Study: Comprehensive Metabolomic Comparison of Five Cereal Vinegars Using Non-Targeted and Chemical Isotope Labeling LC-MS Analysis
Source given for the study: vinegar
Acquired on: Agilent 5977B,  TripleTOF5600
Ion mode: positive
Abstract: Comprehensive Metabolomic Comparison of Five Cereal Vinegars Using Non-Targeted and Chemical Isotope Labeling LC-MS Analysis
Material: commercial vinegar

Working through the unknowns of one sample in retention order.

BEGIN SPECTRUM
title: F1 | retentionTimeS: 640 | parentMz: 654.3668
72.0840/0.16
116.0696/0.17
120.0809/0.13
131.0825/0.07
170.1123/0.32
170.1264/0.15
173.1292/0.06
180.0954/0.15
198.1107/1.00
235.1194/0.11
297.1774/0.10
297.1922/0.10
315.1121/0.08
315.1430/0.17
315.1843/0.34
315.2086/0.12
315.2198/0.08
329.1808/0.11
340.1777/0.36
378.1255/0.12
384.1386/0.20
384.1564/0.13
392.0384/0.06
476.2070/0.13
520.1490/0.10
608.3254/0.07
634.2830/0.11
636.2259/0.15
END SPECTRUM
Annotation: Small ions: 120.0809 C8H10N+, 116.0696 C5H10NO2+.

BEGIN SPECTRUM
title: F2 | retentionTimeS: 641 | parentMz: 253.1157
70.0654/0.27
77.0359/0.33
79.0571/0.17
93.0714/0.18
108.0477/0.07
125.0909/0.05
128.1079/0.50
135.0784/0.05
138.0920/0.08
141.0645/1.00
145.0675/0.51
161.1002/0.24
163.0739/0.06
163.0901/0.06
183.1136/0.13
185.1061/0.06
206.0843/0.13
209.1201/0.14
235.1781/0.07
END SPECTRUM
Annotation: Small ions: 128.1079 C7H14NO+, 70.0654 C4H8N+.

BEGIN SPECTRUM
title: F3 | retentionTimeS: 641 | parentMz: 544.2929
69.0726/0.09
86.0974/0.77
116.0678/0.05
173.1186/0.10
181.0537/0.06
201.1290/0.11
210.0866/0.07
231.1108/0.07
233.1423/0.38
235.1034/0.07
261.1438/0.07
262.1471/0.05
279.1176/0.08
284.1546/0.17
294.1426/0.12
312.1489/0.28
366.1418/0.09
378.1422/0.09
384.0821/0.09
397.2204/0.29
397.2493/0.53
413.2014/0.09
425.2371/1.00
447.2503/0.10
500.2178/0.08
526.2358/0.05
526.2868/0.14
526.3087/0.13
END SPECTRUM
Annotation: Precursor loses H2O to 526.2868. Small ions: 86.0974 C5H12N+.

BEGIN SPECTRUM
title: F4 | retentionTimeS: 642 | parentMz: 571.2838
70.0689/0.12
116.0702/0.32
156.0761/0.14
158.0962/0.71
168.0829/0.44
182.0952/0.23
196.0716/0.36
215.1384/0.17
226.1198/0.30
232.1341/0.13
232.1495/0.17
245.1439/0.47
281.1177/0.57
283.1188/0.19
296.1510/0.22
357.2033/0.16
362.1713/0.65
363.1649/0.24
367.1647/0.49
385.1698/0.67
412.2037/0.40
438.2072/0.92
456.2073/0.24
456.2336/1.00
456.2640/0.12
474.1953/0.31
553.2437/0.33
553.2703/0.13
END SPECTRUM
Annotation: Tentative formulas, best first: C31H43N2O6S+ (score 0.13, explains 96%). Small ions: 158.0962 C11H12N+, 116.0702 C5H10NO2+.

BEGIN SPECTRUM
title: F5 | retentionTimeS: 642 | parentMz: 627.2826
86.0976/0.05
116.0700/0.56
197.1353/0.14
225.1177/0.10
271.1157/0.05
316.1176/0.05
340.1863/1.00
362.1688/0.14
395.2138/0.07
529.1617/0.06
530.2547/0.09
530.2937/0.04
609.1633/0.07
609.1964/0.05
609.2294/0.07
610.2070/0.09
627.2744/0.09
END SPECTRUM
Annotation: Small ions: 116.0700 C5H10NO2+, 86.0976 C5H12N+.

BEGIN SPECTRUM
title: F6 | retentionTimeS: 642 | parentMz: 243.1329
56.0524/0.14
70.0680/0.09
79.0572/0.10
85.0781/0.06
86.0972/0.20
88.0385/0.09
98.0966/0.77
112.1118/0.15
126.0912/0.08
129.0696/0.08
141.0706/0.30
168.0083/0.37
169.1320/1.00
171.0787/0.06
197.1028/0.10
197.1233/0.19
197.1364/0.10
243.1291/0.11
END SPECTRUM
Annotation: Best ion formula, uncertain: C11H19N2O4+. May be an in-source fragment.

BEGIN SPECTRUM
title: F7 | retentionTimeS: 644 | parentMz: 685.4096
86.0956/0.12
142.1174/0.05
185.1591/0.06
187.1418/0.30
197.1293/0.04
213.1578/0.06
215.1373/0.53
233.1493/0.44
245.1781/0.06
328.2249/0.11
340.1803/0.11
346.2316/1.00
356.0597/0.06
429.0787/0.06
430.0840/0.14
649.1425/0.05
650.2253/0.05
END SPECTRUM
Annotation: [2M+Na]+ of C15H29N3O5; a weak lead is Ser-Ile-Leu, CCC(C)C(NC(=O)C(N)CO)C(=O)NC(CC(C)C)C(=O)O or something close to it. Another ion of the same compound would help confirm this.
Peaks:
86.0956 C5H12N+
213.1578 C9H22N2NaO2+
215.1373 C8H20N2NaO3+

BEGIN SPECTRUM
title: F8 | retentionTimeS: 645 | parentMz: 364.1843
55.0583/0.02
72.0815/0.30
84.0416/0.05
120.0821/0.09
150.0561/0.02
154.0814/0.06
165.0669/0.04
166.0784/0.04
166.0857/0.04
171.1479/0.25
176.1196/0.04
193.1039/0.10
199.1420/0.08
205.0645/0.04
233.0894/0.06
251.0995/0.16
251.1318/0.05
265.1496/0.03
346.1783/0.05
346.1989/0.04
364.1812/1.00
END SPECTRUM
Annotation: Small ions: 120.0821 C8H10N+, 72.0815 C4H10N+.

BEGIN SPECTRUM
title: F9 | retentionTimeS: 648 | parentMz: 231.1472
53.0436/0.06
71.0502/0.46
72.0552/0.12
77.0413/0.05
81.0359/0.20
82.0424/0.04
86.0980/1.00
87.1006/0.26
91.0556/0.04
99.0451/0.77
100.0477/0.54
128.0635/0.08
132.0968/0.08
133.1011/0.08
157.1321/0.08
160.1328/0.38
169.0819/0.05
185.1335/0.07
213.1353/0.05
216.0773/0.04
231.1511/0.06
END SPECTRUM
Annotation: Small ions: 133.1011 C10H13+, 71.0502 C4H7O+.

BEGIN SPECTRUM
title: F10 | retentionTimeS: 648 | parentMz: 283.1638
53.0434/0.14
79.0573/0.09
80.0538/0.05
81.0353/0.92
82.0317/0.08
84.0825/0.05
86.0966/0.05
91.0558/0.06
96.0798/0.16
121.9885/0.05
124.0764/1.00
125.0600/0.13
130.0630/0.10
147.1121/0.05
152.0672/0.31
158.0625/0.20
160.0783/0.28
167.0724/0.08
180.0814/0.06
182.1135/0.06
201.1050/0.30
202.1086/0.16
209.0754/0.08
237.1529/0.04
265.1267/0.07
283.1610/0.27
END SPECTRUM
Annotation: Best ion formula, uncertain: C12H24N2NaO4+. Another ion of the same compound would help confirm this.

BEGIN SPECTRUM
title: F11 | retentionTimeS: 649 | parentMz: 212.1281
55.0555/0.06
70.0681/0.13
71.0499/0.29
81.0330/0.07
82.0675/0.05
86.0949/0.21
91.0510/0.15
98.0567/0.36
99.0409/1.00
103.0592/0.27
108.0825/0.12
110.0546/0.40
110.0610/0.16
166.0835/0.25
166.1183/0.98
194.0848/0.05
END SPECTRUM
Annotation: Best ion formula, uncertain: C11H18NO3+. Another ion of the same compound would help confirm this. Much of the strong signal is not assigned to this ion.

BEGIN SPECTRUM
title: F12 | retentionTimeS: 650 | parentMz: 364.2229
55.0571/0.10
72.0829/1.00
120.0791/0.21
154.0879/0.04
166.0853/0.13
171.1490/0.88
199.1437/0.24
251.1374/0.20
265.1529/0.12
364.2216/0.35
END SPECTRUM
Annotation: Ion formula C19H30N3O4+; adduct and structure open. Likely class: Polypeptides.
Peaks:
166.0853 C9H12NO2+ loss of C10H18N2O2
171.1490 C9H19N2O+ loss of C10H11NO3
199.1437 C10H19N2O2+ loss of C9H11NO2
251.1374 C13H19N2O3+ loss of C6H11NO
265.1529 C14H21N2O3+ loss of C5H9NO
364.2216 C19H30N3O4+ precursor

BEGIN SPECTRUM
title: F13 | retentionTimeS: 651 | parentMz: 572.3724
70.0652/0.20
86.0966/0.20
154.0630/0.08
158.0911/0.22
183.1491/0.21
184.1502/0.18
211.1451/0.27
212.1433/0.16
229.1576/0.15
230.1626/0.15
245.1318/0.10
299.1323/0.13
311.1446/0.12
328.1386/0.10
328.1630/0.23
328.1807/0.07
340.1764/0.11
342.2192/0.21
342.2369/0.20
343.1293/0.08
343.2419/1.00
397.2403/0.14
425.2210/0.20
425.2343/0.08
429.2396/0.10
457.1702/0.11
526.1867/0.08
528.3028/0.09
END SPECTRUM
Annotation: Small ions: 86.0966 C5H12N+, 70.0652 C4H8N+.

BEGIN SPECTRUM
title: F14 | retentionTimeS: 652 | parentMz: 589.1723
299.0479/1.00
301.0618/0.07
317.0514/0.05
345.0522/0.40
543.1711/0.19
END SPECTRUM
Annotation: Precursor loses CH2O2 to 543.1711.

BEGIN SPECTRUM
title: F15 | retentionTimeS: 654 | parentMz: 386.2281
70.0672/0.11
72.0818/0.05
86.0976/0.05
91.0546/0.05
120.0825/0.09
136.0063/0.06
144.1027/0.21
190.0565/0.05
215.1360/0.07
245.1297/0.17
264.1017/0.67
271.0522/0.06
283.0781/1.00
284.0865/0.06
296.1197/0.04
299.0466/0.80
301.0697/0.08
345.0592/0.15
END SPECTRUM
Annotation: Small ions: 144.1027 C7H14NO2+, 86.0976 C5H12N+, 72.0818 C4H10N+.

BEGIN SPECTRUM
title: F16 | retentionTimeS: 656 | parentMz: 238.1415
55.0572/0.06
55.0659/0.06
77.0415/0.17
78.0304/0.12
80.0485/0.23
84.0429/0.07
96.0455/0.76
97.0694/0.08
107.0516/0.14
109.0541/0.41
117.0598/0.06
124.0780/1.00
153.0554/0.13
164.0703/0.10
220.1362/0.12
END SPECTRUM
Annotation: Not annotated.

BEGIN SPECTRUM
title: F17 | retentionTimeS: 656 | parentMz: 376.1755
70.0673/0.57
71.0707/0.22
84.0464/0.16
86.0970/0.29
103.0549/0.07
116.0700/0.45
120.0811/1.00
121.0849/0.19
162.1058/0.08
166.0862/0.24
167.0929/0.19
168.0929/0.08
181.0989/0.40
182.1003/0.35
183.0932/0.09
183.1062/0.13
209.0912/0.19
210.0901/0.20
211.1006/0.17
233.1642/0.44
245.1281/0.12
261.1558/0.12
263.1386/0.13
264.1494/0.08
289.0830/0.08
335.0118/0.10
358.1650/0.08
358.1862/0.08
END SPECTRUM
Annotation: Small ions: 120.0811 C8H10N+, 116.0700 C5H10NO2+, 103.0549 C8H7+, 86.0970 C5H12N+.

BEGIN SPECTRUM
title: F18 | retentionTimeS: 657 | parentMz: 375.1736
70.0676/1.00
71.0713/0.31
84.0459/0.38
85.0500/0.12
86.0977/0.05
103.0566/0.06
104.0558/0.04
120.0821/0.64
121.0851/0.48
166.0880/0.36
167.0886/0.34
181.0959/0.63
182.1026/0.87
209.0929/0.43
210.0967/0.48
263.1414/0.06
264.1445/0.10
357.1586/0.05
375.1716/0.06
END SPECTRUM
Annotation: Small ions: 121.0851 C5H13O3+, 120.0821 C8H10N+, 86.0977 C5H12N+.

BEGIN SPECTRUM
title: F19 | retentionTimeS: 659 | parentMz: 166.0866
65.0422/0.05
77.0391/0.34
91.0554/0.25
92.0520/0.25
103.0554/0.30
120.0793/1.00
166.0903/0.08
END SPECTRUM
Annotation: Precursor loses C2H5NO2 to 91.0554. Small ions: 103.0554 C8H7+, 91.0554 C7H7+, 77.0391 C6H5+.
